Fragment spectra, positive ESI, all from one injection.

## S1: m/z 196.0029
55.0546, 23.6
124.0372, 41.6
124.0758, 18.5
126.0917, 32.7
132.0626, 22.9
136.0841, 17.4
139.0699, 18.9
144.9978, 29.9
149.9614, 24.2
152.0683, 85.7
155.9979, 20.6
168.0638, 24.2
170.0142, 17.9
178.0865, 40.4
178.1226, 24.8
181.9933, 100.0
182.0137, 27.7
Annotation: Probably not a sample metabolite as such: iron adduct ion, FeC4H12O5+. This scan alone may not settle the call. Estimated probability 0.95. RT = 2.2 min

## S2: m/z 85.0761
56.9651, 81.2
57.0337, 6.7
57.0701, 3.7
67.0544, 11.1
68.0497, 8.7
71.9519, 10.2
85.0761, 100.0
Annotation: Tentative composition C4H9N2+. RT = 2.2 min

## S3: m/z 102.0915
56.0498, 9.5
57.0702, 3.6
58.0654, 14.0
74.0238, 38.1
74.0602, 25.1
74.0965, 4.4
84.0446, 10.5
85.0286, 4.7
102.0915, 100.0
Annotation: Ion formula C5H12NO+; adduct and structure open. RT = 2.1 min

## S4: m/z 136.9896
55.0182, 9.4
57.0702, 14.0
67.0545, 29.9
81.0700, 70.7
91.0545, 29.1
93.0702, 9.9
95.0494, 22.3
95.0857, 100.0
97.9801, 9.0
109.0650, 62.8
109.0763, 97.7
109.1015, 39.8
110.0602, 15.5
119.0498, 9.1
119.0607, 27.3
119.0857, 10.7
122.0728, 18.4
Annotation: Fragments with one fitting formula: 55.0182 C3H3O+. RT = 2.2 min

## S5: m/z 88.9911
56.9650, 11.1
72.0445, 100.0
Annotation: Mass differences fit CH4O to 56.9650. RT = 2.2 min

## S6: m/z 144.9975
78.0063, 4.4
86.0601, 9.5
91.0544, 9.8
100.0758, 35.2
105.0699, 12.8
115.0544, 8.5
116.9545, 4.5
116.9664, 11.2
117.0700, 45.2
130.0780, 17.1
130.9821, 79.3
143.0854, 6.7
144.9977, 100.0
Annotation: Likely inorganic or metal-containing ion. Estimated probability 0.80. RT = 2.1 min

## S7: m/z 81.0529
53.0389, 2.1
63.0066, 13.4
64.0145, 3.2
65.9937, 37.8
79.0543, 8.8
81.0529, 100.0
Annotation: Tentative composition C5H6N+. The selected precursor is its M+1 isotope peak. RT = 2.1 min

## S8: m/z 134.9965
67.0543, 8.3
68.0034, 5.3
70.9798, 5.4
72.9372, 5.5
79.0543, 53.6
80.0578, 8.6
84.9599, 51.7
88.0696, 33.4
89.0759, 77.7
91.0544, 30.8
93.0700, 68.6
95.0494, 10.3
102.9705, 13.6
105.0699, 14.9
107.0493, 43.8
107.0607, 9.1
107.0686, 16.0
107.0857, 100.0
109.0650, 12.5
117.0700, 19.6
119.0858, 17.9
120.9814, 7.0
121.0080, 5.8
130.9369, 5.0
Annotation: Mass differences fit CH4O to 102.9705. RT = 2.3 min

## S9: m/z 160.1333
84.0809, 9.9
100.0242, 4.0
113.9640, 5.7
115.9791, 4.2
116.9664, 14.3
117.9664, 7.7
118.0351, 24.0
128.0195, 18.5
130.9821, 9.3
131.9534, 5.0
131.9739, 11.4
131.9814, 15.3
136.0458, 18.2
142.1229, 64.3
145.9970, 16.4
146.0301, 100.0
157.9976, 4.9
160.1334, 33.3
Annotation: Ion formula C8H18NO2+; adduct and structure open. Much of the strong signal is not assigned to this ion. RT = 2.2 min

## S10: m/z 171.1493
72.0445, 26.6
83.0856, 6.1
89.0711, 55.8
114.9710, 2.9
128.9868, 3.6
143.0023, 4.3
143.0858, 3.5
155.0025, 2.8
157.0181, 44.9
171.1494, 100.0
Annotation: Tentatively 3-Cyclohexyl-1,1-dimethylurea, CN(C)C(=O)NC1CCCCC1 (C9H18N2O, [M+H]+). Estimated probability 0.53. RT = 2.1 min.
Peak formulas, by exact mass: m/z 72.0445 C3H6NO+ | m/z 83.0856 C6H11+ | m/z 89.0711 C3H9N2O+ | m/z 171.1494 C9H19N2O+ precursor
Structure candidates for C9H18N2O [M+H]+, most likely first: 3-Cyclohexyl-1,1-dimethylurea, CN(C)C(=O)NC1CCCCC1, p=0.53 | other, p=0.47

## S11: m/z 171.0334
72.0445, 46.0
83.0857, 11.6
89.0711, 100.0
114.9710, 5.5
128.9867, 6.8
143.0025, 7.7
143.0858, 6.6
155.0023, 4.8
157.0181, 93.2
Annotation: Probably not a sample metabolite as such: calcium adduct ion, CaC7H10NNa+. Estimated probability 0.72. RT = 2.1 min

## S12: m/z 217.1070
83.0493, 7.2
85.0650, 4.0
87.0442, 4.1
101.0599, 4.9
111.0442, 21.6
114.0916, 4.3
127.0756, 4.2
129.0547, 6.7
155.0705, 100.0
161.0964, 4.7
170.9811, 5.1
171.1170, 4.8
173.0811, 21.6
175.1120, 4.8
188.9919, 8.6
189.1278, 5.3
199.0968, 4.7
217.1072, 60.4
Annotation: Ion C10H17O5+, likely [M+H]+ of C10H16O5; structure open. Estimated probability 0.79. RT = 2.2 min.
Peak formulas, by exact mass: m/z 83.0493 C5H7O+ | m/z 85.0650 C5H9O+ | m/z 87.0442 C4H7O2+ | m/z 101.0599 C5H9O2+ | m/z 111.0442 C6H7O2+ | m/z 127.0756 C7H11O2+ | m/z 129.0547 C6H9O3+ | m/z 155.0705 C8H11O3+ | m/z 173.0811 C8H13O4+ | m/z 199.0968 C10H15O4+ | m/z 217.1072 C10H17O5+ precursor
Structure candidates, most likely first: Lactone G (AA-DEG), O=C1CCCCC(=O)OCCOCCO1 as [M+H]+, p=0.21 | bis(2-hydroxyethyl) hexanedioate, O=C(CCCCC(=O)OCCO)OCCO as [M+H-H2O]+, p=0.06 | other, p=0.73

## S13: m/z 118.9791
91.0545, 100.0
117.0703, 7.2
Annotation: Unassigned. RT = 2.0 min

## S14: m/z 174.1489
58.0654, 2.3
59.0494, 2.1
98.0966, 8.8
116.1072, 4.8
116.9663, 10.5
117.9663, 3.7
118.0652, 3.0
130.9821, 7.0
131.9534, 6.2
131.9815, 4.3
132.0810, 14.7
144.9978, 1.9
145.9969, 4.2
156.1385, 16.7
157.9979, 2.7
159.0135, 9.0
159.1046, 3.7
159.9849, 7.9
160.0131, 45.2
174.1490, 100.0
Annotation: Ion formula C9H20NO2+; adduct and structure open. RT = 2.1 min

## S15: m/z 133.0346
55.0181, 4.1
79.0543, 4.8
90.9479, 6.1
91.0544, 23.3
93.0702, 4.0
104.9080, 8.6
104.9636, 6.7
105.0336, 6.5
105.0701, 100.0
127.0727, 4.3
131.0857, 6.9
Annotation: No annotation. RT = 2.1 min

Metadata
Mass spectrometer: Q Exactive HF
Study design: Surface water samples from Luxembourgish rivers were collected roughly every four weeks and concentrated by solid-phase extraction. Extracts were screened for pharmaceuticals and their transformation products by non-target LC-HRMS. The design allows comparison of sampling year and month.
Setting: river, Luxembourg monitoring
Extract: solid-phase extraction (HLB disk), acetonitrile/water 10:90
Method: LC-HRMS Q Exactive HF, positive mode
Material: river surface water
Project: Occurrence and Distribution of Pharmaceuticals and their Transformation Products in Luxembourgish Surface
